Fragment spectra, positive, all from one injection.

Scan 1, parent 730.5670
25-100% at m/z 85.1012 [C6H13+],89.0597 [C4H9O2+].
0-25% at m/z 83.0857,87.0440 [C4H7O2+],97.1011 [C7H13+],99.1169 [C7H15+],111.1167 [C8H15+],117.0908 [C6H13O2+],131.1066,133.0857 [C6H13O3+],161.1168 [C8H17O3+],177.1121 [C8H17O4+],257.2470 [C16H33O2+],301.2730 [C18H37O3+].
Result: Tentatively CCCCCCCCCCCCCCCOCCOCCOCCOCCOCCOCCOCCOCCOCCOCCOCCO or a related isomer (C37H76O12, [M+NH4]+). Likely class: Organooxygen compounds. Confidence 0.52. Eluted at 7.2 min.
Ranked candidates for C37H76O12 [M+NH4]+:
  CCCCCCCCCCCCCCCOCCOCCOCCOCCOCCOCCOCCOCCOCCOCCOCCO (0.41)
  none of these (0.59)

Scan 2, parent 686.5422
25-100% at m/z 85.1012 [C6H13+],89.0596 [C4H9O2+].
0-25% at m/z 83.0855 [C6H11+],87.0440 [C4H7O2+],97.1011 [C7H13+],99.1165 [C7H15+],111.1166 [C8H15+],113.1319,117.0909 [C6H13O2+],131.1068,133.0858 [C6H13O3+],177.1120 [C8H17O4+],257.2471 [C16H33O2+],301.2736 [C18H37O3+].
Result: Tentatively CCCCCCCCCCCCCCCOCCOCCOCCOCCOCCOCCOCCOCCOCCOCCO or a related isomer (C35H72O11, [M+NH4]+). Likely class: Organooxygen compounds. Confidence 0.52. Eluted at 7.2 min.

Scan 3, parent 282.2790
25-100% at m/z 81.0700 [C6H9+],83.0856 [C6H11+],95.0854 [C7H11+],97.1011 [C7H13+],109.1011 [C8H13+],111.1167 [C8H15+],121.1010 [C9H13+],135.1166 [C10H15+],247.2417 [C18H31+ (H2O + NH3 lost)],265.2525 [C18H33O+ (NH3 lost)],282.2788 [C18H36NO+ (precursor)].
0-25% at m/z 97.0647 [C6H9O+],107.0854 [C8H11+],149.1322 [C11H17+].
Result: A weak lead: FA 18:1 amide, C18H35NO, [M+H]+. Confidence 0.52. Eluted at 7.2 min.

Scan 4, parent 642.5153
25-100% at m/z 85.1012 [C6H13+],89.0597 [C4H9O2+].
0-25% at m/z 83.0856 [C6H11+],87.0441 [C4H7O2+],97.1012 [C7H13+],99.1168 [C7H15+],111.1167 [C8H15+],117.0908 [C6H13O2+],131.1068,133.0857 [C6H13O3+],177.1119 [C8H17O4+],257.2470 [C16H33O2+],301.2730 [C18H37O3+].
Result: Ion C33H72NO10+, likely [M+NH4]+ of C33H68O10; structure open. Likely class: Organooxygen compounds. Confidence 1.00. Eluted at 7.2 min.
Ranked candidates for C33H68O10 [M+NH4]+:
  CCCCCCCCCCCCOCCOCCOCCOCCOCCOCCOCCOCCOCCOC(C)C (0.17)
  none of these (0.83)

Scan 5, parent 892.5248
25-100% at m/z 101.0596 [C5H9O2+],111.0439 [C6H7O2+],129.0544 [C6H9O3+],169.0857 [C9H13O3+],187.0962 [C9H15O4+],227.1276 [C12H19O4+],245.1382 [C12H21O5+],299.2213 [C17H31O4+],373.1853 [C18H29O8+],485.3098 [C26H45O8+].
0-25% at m/z 83.0491 [C5H7O+],431.2275 [C21H35O9+],559.2755 [C27H43O12+],671.3969.
Result: Ion C44H78NO17+, likely [M+NH4]+ of C44H74O17; structure open. Likely class: Carboxylic acids and derivatives. Confidence 0.86. Eluted at 7.3 min.

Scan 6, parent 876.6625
25-100% at m/z 85.1012 [C6H13+],87.0440 [C4H7O2+],89.0597 [C4H9O2+],117.0909 [C6H13O2+],133.0857 [C6H13O3+].
0-25% at m/z 83.0856 [C6H11+],97.1013 [C7H13+],99.1165 [C7H15+],111.1166 [C8H15+],161.1171 [C8H17O3+],169.1953 [C12H25+],177.1122 [C8H17O4+],257.2487,301.2735 [C18H37O3+].
Result: Tentatively CCCCCCCCCCCCCCCCOCCOCCOCCOCCOCCOCCOCCOCCOCCOCCOCCOCCOCCOCCO or a related isomer (C44H90O15, [M+NH4]+). Likely class: Organooxygen compounds. Confidence 0.52. Eluted at 7.3 min.
Ranked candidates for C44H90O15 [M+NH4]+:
  CCCCCCCCCCCCCCCCOCCOCCOCCOCCOCCOCCOCCOCCOCCOCCOCCOCCOCCOCCO (0.43)
  none of these (0.57)

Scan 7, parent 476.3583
25-100% at m/z 111.0439 [C6H7O2+],241.2161 [C15H29O2+],255.2315 [C16H31O2+],441.3205 [C25H45O6+ (H2O + NH3 lost)].
0-25% at m/z 83.0492 [C5H7O+],85.1012 [C6H13+],95.0854 [C7H11+],101.0596 [C5H9O2+],109.1011 [C8H13+],129.0544 [C6H9O3+],169.0861 [C9H13O3+],183.1742 [C12H23O+],187.0962 [C9H15O4+],201.1845 [C12H25O2+].
Result: Tentative composition C25H50NO7+. Eluted at 7.3 min.

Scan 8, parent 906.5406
25-100% at m/z 101.0597 [C5H9O2+],111.0440 [C6H7O2+],129.0544 [C6H9O3+],169.0858 [C9H13O3+],187.0963 [C9H15O4+],245.1382 [C12H21O5+],299.2213 [C17H31O4+].
0-25% at m/z 83.0492 [C5H7O+],147.0650 [C6H11O4+],201.1118 [C10H17O4+],227.1276 [C12H19O4+],373.1854 [C18H29O8+],387.2009 [C19H31O8+],573.2900 [C28H45O12+].
Result: Tentative composition C45H80NO17+. Confidence 0.64. Eluted at 7.3 min.

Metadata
Species named by the depositors: Homo sapiens
MS platform: Q Exactive
Preparation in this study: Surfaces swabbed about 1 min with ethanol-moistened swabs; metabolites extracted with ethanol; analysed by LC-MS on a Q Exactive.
Extract: ethanol
Setting: house
Material: surface swab
Title: Homechem LCMS data
